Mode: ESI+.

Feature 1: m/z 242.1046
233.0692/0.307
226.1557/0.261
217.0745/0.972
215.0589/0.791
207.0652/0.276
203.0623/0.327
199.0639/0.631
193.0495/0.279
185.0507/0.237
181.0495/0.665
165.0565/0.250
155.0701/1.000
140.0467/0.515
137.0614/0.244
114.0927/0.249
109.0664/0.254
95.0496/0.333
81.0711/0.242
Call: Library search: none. Formula: undetermined. Small ions: 95.0496 C6H7O+. Observed at 66 s.

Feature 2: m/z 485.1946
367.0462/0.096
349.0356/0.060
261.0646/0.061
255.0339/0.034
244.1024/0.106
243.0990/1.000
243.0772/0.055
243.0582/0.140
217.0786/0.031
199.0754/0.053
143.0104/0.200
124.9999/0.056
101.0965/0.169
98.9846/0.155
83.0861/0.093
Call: The ion at 243.0990 would be the monomer if this is a proton-bound dimer. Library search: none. Formula: undetermined. Small ions: 101.0965 C6H13O+, 83.0861 C6H11+. Observed at 93 s.

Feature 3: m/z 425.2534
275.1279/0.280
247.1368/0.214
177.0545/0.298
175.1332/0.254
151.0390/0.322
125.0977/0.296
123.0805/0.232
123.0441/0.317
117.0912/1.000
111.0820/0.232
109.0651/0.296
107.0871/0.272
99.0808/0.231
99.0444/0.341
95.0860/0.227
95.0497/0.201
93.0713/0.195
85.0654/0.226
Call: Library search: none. Formula: undetermined. Small ions: 123.0805 C8H11O+, 123.0441 C7H7O2+, 117.0912 C6H13O2+, 109.0651 C7H9O+, 99.0808 C6H11O+, 99.0444 C5H7O2+, 95.0860 C7H11+, 95.0497 C6H7O+, 85.0654 C5H9O+. Observed at 214 s.

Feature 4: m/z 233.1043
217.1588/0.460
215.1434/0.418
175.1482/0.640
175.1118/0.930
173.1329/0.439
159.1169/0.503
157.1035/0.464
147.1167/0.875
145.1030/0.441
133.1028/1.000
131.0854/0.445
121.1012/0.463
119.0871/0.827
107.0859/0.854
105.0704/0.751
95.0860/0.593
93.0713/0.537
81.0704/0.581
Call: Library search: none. Formula: undetermined. Small ions: 159.1169 C12H15+, 131.0854 C10H11+, 121.1012 C9H13+, 107.0859 C8H11+, 105.0704 C8H9+, 95.0860 C7H11+, 81.0704 C6H9+. Observed at 237 s.

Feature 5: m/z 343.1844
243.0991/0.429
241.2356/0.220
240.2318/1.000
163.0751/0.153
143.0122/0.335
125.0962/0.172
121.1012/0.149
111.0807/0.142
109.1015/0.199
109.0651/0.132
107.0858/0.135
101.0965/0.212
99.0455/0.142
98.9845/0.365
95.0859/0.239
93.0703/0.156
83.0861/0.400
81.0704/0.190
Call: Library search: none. Formula: undetermined. Small ions: 125.0962 C8H13O+, 121.1012 C9H13+, 111.0807 C7H11O+, 109.1015 C8H13+, 109.0651 C7H9O+, 107.0858 C8H11+, 101.0965 C6H13O+, 95.0859 C7H11+, 93.0703 C7H9+, 83.0861 C6H11+, 81.0704 C6H9+. Observed at 282 s.

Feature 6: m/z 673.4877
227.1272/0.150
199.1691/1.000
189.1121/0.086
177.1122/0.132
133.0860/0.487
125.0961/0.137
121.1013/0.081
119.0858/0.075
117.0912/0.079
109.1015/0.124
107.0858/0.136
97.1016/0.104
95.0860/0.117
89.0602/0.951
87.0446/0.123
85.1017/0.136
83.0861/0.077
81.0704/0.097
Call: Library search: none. Tentative formulas, best first: C37H69O10+ (97% of fragment height). The first would be C37H68O10 as [M+H]+. Under C37H69O10+: assigned ions: 227.1272 C12H19O4+, 199.1691 C12H23O2+, 189.1121 C9H17O4+, 125.0961 C8H13O+, 121.1013 C9H13+, 119.0858 C9H11+, 117.0912 C6H13O2+, 109.1015 C8H13+, 107.0858 C8H11+, 97.1016 C7H13+, 95.0860 C7H11+, 87.0446 C4H7O2+, 85.1017 C6H13+, 83.0861 C6H11+, 81.0704 C6H9+. Observed at 306 s.

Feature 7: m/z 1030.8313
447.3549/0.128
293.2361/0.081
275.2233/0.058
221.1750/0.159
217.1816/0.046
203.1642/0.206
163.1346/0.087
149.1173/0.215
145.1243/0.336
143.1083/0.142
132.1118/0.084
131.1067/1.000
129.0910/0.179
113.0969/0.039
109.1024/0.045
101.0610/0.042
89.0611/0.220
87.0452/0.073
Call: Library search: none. Formula: undetermined. Small ions: 149.1173 C7H17O3+, 131.1067 C7H15O2+, 129.0910 C7H13O2+. Observed at 377 s.

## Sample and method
Listed for the study as a whole: Homo sapiens, environmental samples
Mass spectrometer: Orbitrap (Q-Exactive)
Study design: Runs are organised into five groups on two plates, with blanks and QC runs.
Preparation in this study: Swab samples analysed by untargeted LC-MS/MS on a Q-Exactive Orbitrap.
This injection: material: swab
Repository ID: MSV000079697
